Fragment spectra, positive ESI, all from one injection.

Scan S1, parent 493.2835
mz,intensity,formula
70.066,93,C4H8N+
72.081,27,C4H10N+
84.045,17,C4H6NO+
84.081,48,C5H10N+
86.097,81,C5H12N+
110.071,17,C5H8N3+
119.049,19,C8H7O+
120.081,29,C8H10N+
129.102,46,C6H13N2O+
155.118,36,C8H15N2O+
229.203,16,C11H25N4O+
251.070,21,C16H11O3+
265.086,59,C17H13O3+
493.281,100,C28H37N4O4+ precursor
-> Tentative composition C28H37N4O4+. Observed at 153 s.
Structure candidates for C28H36N4O4 [M+H]+, most likely first: 0.21 O=C1C2c3cc(ccc3OC2c2ccc(O)cc2)C2CC(O)=NCCCN1CCCCNCCCN2; 0.79 not listed

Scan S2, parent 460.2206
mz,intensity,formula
70.066,21,C4H8N+
72.081,18,C4H10N+
84.045,5,C4H6NO+
84.081,13,C5H10N+
86.097,26,C5H12N+
102.055,4,C4H8NO2+
102.091,4,C5H12NO+
104.053,5,
110.071,5,C5H8N3+
120.081,7,C8H10N+
129.102,16,C6H13N2O+
157.134,4,C8H17N2O+
201.124,2,C9H17N2O3+
460.221,100,C25H31N3NaO4+ precursor
-> Ion C25H31N3NaO4+, likely [M+Na]+ of C25H31N3O4; structure open. Observed at 176 s.
Structure candidates for C25H31N3O4 [M+Na]+, most likely first: 0.14 Dicoumaroyl Spermidine, O=C(C=Cc1ccc(O)cc1)NCCCCNCCCNC(=O)C=Cc1ccc(O)cc1; 0.13 O=C1CC(c2ccc(O)cc2)NCCCN(C(=O)C=Cc2ccc(O)cc2)CCCCN1; 0.08 Lunarine, O=C1CCC23C=CC(=O)NCCCCNCCCNC(=O)C=Cc4ccc(c2c4)OC3C1; 0.65 not listed

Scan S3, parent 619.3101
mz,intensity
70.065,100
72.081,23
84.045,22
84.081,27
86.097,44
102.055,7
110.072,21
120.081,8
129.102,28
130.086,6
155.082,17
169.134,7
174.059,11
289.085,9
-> Low-mass fragments fit 169.134 C9H17N2O+, 155.082 C7H11N2O2+, 130.086 C6H12NO2+, 129.102 C6H13N2O+, 120.081 C8H10N+, 110.072 C5H8N3+, 102.055 C4H8NO2+, 86.097 C5H12N+, 84.081 C5H10N+, 84.045 C4H6NO+, 72.081 C4H10N+, 70.065 C4H8N+. Commonly read as 110.072 (histidine immonium), 86.097 (leucine or isoleucine immonium), 84.081 (lysine or pipecolate immonium), though other structures fit. Observed at 157 s.

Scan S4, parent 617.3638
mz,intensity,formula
70.066,77,C4H8N+
72.081,32,C4H10N+
84.045,19,C4H6NO+
84.081,29,C5H10N+
86.097,100,C5H12N+
110.072,9,C5H8N3+
112.087,16,C5H10N3+
115.087,16,C5H11N2O+
120.081,22,C8H10N+
129.102,23,C6H13N2O+
136.076,15,C8H10NO+
253.166,26,
399.237,9,
617.363,56,C26H49N8O9+ precursor
-> Ion C26H49N8O9+, likely [M+H]+ of C26H48N8O9; structure open. Observed at 148 s.

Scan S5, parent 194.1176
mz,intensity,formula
58.066,16,C3H8N+
135.044,54,C8H7O2+ (C3H9N lost)
188.926,2,
194.118,100,C11H16NO2+ precursor
-> Tentatively (4-carboxyphenyl)methyl-trimethylazanium, C[N+](C)(C)Cc1ccc(C(=O)O)cc1 or a related isomer (C11H16NO2, [M]+). Observed at 213 s.
Structure candidates for C11H16NO2 [M]+, most likely first: 0.29 (4-carboxyphenyl)methyl-trimethylazanium, C[N+](C)(C)Cc1ccc(C(=O)O)cc1; 0.03 (3-carboxyphenyl)methyl-trimethylazanium, C[N+](C)(C)Cc1cccc(C(=O)O)c1; 0.68 not listed

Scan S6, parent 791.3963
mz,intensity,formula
70.065,100,C4H8N+
84.045,13,C4H6NO+
86.097,13,C5H12N+
129.103,9,C6H13N2O+
136.076,33,C8H10NO+
183.149,57,C10H19N2O+
186.124,16,C8H16N3O2+
187.072,13,C7H11N2O4+
211.145,35,C11H19N2O2+
249.161,8,
374.208,12,
482.291,8,C29H40NO5+
579.268,8,C27H39N4O10+
751.380,8,
-> Ion C36H55N8O12+, likely [M+H]+ of C36H54N8O12; structure open. Likely class: Polypeptides. Observed at 160 s.

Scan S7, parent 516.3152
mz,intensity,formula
70.066,31,C4H8N+
72.081,13,C4H10N+
84.081,6,C5H10N+
86.097,100,C5H12N+
112.087,11,C5H10N3+
115.087,10,C5H11N2O+
129.102,9,C6H13N2O+
175.119,12,C6H15N4O2+
225.124,10,C11H17N2O3+
253.167,11,C12H21N4O2+
257.161,16,C11H21N4O3+
399.236,10,C17H31N6O5+
417.246,48,C17H33N6O6+ (C5H9NO lost)
516.315,87,C22H42N7O7+ precursor
-> Ion C22H42N7O7+, likely [M+H]+ of C22H41N7O7; structure open. Observed at 158 s.

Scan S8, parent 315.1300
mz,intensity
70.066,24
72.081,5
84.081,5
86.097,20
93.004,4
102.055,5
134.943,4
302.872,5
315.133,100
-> Candidate ion formulas, none certain: C12H19N4O6+ (72% of fragment height). If right, neutral C12H18N4O6, [M+H]+. Assuming C12H19N4O6+: main product ions: 102.055 C4H8NO2+, 86.097 C5H12N+, 84.081 C5H10N+, 72.081 C4H10N+, 70.066 C4H8N+. Observed at 192 s.

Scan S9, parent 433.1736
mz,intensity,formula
70.065,11,C4H8N+
72.081,3,C4H10N+
84.044,2,C4H6NO+
84.081,4,C5H10N+
86.096,12,C5H12N+
120.081,3,C8H10N+
129.102,5,C6H13N2O+
175.119,2,
261.298,2,
433.174,100,C23H26N2NaO5+ precursor
-> Tentative composition C23H26N2NaO5+. Observed at 211 s.

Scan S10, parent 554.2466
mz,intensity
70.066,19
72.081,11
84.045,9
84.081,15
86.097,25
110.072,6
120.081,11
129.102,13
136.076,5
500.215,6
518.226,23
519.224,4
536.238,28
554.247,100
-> Mass differences fit H2O to 536.238, 2 H2O to 518.226, 3 H2O to 500.215. Low-mass fragments fit 136.076 C8H10NO+, 129.102 C6H13N2O+, 120.081 C8H10N+, 110.072 C5H8N3+, 86.097 C5H12N+, 84.081 C5H10N+, 84.045 C4H6NO+, 72.081 C4H10N+, 70.066 C4H8N+. Commonly read as 136.076 (tyrosine immonium), 120.081 (phenylalanine immonium), 110.072 (histidine immonium), though other structures fit. Candidate ion formulas, none certain: C27H37N3NaO8+ (94% of fragment height). Observed at 219 s.

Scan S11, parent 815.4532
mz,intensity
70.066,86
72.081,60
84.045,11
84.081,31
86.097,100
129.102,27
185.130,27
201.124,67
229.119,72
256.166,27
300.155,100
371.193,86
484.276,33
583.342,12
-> Low-mass fragments fit 129.102 C6H13N2O+, 86.097 C5H12N+, 84.081 C5H10N+, 84.045 C4H6NO+, 72.081 C4H10N+, 70.066 C4H8N+. Commonly read as 86.097 (leucine or isoleucine immonium), 84.081 (lysine or pipecolate immonium), 70.066 (proline immonium), though other structures fit. Observed at 197 s.

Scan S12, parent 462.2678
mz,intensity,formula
119.086,12,C9H11+
126.022,100,C2H8NO3S+
147.117,18,C11H15+
159.117,36,C12H15+
161.133,29,C12H17+
175.149,11,C13H19+
185.133,18,C14H17+
199.148,27,C15H19+
208.064,26,C7H14NO4S+
209.133,13,C16H17+
213.164,19,C16H21+
319.242,27,C24H31+
337.253,52,C24H33O+
462.268,62,C26H40NO4S+ precursor
-> Tentative composition C26H40NO4S+. Observed at 218 s.

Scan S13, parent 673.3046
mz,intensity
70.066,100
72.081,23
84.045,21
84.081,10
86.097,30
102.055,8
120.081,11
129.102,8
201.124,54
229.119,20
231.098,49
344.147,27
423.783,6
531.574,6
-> Low-mass fragments fit 129.102 C6H13N2O+, 120.081 C8H10N+, 102.055 C4H8NO2+, 86.097 C5H12N+, 84.081 C5H10N+, 84.045 C4H6NO+, 72.081 C4H10N+, 70.066 C4H8N+. Commonly read as 86.097 (leucine or isoleucine immonium), 84.045 (glutamate or glutamine fragment), 70.066 (proline immonium), though other structures fit. Candidate ion formulas, none certain: C28H45N6O13+ (80% of fragment height). Observed at 152 s.

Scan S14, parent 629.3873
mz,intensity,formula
70.066,100,C4H8N+
72.081,27,C4H10N+
84.045,16,C4H6NO+
84.081,25,C5H10N+
86.097,96,C5H12N+
88.040,12,C3H6NO2+
102.055,9,C4H8NO2+
110.071,14,C5H8N3+
120.081,10,C8H10N+
129.103,21,C6H13N2O+
173.129,42,C8H17N2O2+
201.124,44,C9H17N2O3+
229.155,90,C11H21N2O3+
316.187,18,C14H26N3O5+
-> Ion C29H53N6O9+, likely [M+H]+ of C29H52N6O9; structure open. Observed at 208 s.

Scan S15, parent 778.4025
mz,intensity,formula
70.066,100,C4H8N+
86.097,14,C5H12N+
129.102,12,C6H13N2O+
134.011,8,
136.076,18,C8H10NO+
173.127,7,
178.078,7,
183.150,63,C10H19N2O+
187.072,10,
211.145,41,C11H19N2O2+
265.119,8,
413.359,8,C21H45N6O2+
578.288,13,
735.176,8,
-> Tentative composition C36H56N7O12+. Observed at 162 s.

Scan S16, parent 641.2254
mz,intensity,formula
56.050,22,C3H6N+
61.011,12,C2H5S+
70.066,26,C4H8N+
86.097,17,C5H12N+
88.040,15,C3H6NO2+
104.053,100,C4H10NS+
120.081,58,C8H10N+
129.102,24,C6H13N2O+
177.103,35,C10H13N2O+
185.056,15,C7H9N2O4+
205.097,19,C11H13N2O2+
231.062,20,C8H11N2O6+
332.092,12,
419.122,19,
-> Ion C26H37N6O11S+, likely [M+H]+ of C26H36N6O11S; structure open. Observed at 155 s.
Structure candidates for C26H36N6O11S [M+H]+, most likely first: 0.17 CSCCC(NC(=O)C(CC(=O)O)NC(=O)C(N)CC(=O)O)C(=O)NCC(=O)NC(Cc1ccccc1)C(=O)NCC(=O)O (in silico); 0.83 not listed

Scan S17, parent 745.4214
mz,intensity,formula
70.066,23,C4H8N+
72.081,9,C4H10N+
84.045,4,
86.097,100,C5H12N+
112.087,10,C5H10N3+
115.087,19,C5H11N2O+
130.050,5,C5H8NO3+
147.077,9,C5H11N2O3+
211.157,10,
225.124,14,C11H17N2O3+
248.125,4,C9H18N3O5+
253.166,34,
399.235,9,
745.422,33,C31H57N10O11+ precursor
-> Tentative composition C31H57N10O11+. Observed at 143 s.

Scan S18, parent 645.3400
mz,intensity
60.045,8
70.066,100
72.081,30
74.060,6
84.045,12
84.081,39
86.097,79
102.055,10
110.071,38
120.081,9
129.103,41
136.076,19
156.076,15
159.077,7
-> Tentative composition C26H46N9O10+. The selected precursor is its M+1 isotope peak. Observed at 177 s.

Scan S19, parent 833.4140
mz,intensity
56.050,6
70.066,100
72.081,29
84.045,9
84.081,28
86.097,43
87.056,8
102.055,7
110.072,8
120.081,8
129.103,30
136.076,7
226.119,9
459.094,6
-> Low-mass fragments fit 136.076 C8H10NO+, 129.103 C6H13N2O+, 120.081 C8H10N+, 110.072 C5H8N3+, 102.055 C4H8NO2+, 87.056 C3H7N2O+, 86.097 C5H12N+, 84.081 C5H10N+, 84.045 C4H6NO+, 72.081 C4H10N+, 70.066 C4H8N+, 56.050 C3H6N+. Commonly read as 86.097 (leucine or isoleucine immonium), 84.081 (lysine or pipecolate immonium), 70.066 (proline immonium), though other structures fit. Observed at 207 s.

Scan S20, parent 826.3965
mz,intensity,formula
70.065,37,C4H8N+
102.055,22,C4H8NO2+
112.039,7,C5H6NO2+
130.050,24,C5H8NO3+
141.103,19,C7H13N2O+
169.098,58,C8H13N2O2+
187.108,40,C8H15N2O3+
240.135,62,C11H18N3O3+
241.082,70,C10H13N2O5+
258.145,18,C11H20N3O4+
259.093,35,C10H15N2O6+
330.130,100,
401.168,56,
426.235,21,
-> Tentative composition C35H56N9O14+. Observed at 133 s.

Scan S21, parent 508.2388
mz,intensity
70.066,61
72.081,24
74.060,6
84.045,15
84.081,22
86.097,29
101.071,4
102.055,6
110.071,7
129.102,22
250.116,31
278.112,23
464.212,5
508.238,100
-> Low-mass fragments fit 129.102 C6H13N2O+, 110.071 C5H8N3+, 102.055 C4H8NO2+, 101.071 C4H9N2O+, 86.097 C5H12N+, 84.081 C5H10N+, 84.045 C4H6NO+, 74.060 C3H8NO+, 72.081 C4H10N+, 70.066 C4H8N+. Commonly read as 86.097 (leucine or isoleucine immonium), 84.081 (lysine or pipecolate immonium), 84.045 (glutamate or glutamine fragment), though other structures fit. Observed at 138 s.

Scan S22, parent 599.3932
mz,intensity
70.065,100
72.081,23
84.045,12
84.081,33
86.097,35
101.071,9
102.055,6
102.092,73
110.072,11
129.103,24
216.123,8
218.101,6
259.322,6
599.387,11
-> Low-mass fragments fit 129.103 C6H13N2O+, 110.072 C5H8N3+, 102.092 C5H12NO+, 102.055 C4H8NO2+, 101.071 C4H9N2O+, 86.097 C5H12N+, 84.081 C5H10N+, 84.045 C4H6NO+, 72.081 C4H10N+, 70.065 C4H8N+. Commonly read as 86.097 (leucine or isoleucine immonium), 84.081 (lysine or pipecolate immonium), 70.065 (proline immonium), though other structures fit. Observed at 156 s.

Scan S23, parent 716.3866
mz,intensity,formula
56.050,7,C3H6N+
70.066,91,C4H8N+
72.081,29,C4H10N+
84.045,18,C4H6NO+
84.081,32,C5H10N+
86.097,100,C5H12N+
101.071,18,C4H9N2O+
110.071,21,C5H8N3+
120.081,18,C8H10N+
129.102,35,C6H13N2O+
136.076,10,C8H10NO+
159.093,16,C10H11N2+
474.278,6,C17H40N5O10+
486.219,7,C20H32N5O9+
-> Ion C31H54N7O12+, likely [M+H]+ of C31H53N7O12; structure open. This scan alone may not settle the call. Observed at 196 s.

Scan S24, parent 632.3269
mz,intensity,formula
70.066,100,C4H8N+
72.081,28,C4H10N+
74.060,10,C3H8NO+
84.045,25,C4H6NO+
84.081,16,C5H10N+
86.096,51,C5H12N+
88.040,11,C3H6NO2+
110.072,8,C5H8N3+
129.103,40,C6H13N2O+
133.061,35,C4H9N2O3+
136.076,8,C8H10NO+
187.108,9,C8H15N2O3+
244.093,87,C9H14N3O5+
315.131,51,C12H19N4O6+
-> Tentative composition C26H46N7O11+. Observed at 152 s.

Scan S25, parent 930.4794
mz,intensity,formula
70.066,50,C4H8N+
72.081,12,C4H10N+
84.045,13,C4H6NO+
84.081,11,C5H10N+
86.097,100,C5H12N+
102.055,10,C4H8NO2+
157.134,11,C8H17N2O+
201.124,8,C9H17N2O3+
211.146,9,
229.119,9,C10H17N2O4+
344.147,25,
373.133,7,
486.221,23,
599.307,13,
-> Tentative composition C40H68N9O16+. Observed at 198 s.

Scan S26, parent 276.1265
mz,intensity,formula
86.006,22,C3H4NS+
86.990,14,C3H3OS+
93.070,17,C7H9+
97.011,26,C5H5S+
109.101,20,C8H13+
132.012,43,C4H6NO2S+
154.123,35,C9H16NO+
172.134,18,C9H18NO2+
195.084,14,C11H15OS+ (CH7NO3 lost)
212.111,54,C11H18NOS+ (CH2O2 + H2O lost)
230.121,34,C11H20NO2S+ (CH2O2 lost)
258.116,27,C12H20NO3S+ (H2O lost)
259.099,15,C12H19O4S+ (NH3 lost)
276.127,100,C12H22NO4S+ precursor
-> Tentatively 2-(7-carboxyheptyl)-1,3-thiazolidine-4-carboxylic acid, O=C(O)CCCCCCCC1NC(C(=O)O)CS1 (C12H21NO4S, [M+H]+). Likely class: Carboxylic acids and derivatives. Observed at 164 s.
Structure candidates for C12H21NO4S [M+H]+, most likely first: 0.68 2-(7-carboxyheptyl)-1,3-thiazolidine-4-carboxylic acid, O=C(O)CCCCCCCC1NC(C(=O)O)CS1; 0.32 not listed

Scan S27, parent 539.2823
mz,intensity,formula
70.066,40,C4H8N+
72.081,11,C4H10N+
74.060,4,C3H8NO+
84.045,11,C4H6NO+
84.081,8,C5H10N+
86.097,21,C5H12N+
102.055,8,C4H8NO2+
120.081,7,C8H10N+
129.103,20,C6H13N2O+
130.050,4,C5H8NO3+
293.160,7,C13H25O7+
380.191,5,
509.270,9,
539.281,100,C24H39N6O8+ precursor
-> Tentative composition C24H39N6O8+. This ion alone may not settle the call. Observed at 151 s.

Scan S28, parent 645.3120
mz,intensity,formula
70.066,100,C4H8N+
72.081,8,C4H10N+
84.045,9,C4H6NO+
84.081,12,C5H10N+
86.097,11,C5H12N+
102.055,23,C4H8NO2+
129.102,8,C6H13N2O+
167.082,6,C8H11N2O2+
183.149,7,C10H19N2O+
195.077,12,C9H11N2O3+
213.088,11,C9H13N2O4+
215.140,56,C10H19N2O3+
342.130,46,C14H20N3O7+
413.165,8,
-> Ion C27H45N6O12+, likely [M+H]+ of C27H44N6O12; structure open. Likely class: Polypeptides. Observed at 136 s.

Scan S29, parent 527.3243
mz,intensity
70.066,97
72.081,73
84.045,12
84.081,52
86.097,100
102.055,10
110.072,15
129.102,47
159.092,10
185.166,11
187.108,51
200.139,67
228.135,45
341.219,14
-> Low-mass fragments fit 159.092 C10H11N2+, 129.102 C6H13N2O+, 110.072 C5H8N3+, 102.055 C4H8NO2+, 86.097 C5H12N+, 84.081 C5H10N+, 84.045 C4H6NO+, 72.081 C4H10N+, 70.066 C4H8N+. Commonly read as 86.097 (leucine or isoleucine immonium), 84.081 (lysine or pipecolate immonium), 70.066 (proline immonium), though other structures fit. Observed at 162 s.

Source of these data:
Organism or sample type: Mus musculus
Mass spectrometer: Q Exactive
Sample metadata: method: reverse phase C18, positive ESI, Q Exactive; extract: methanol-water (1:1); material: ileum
Project: ABX 3D Mouse Plates 1-16
Tags: 3DMouse
Repository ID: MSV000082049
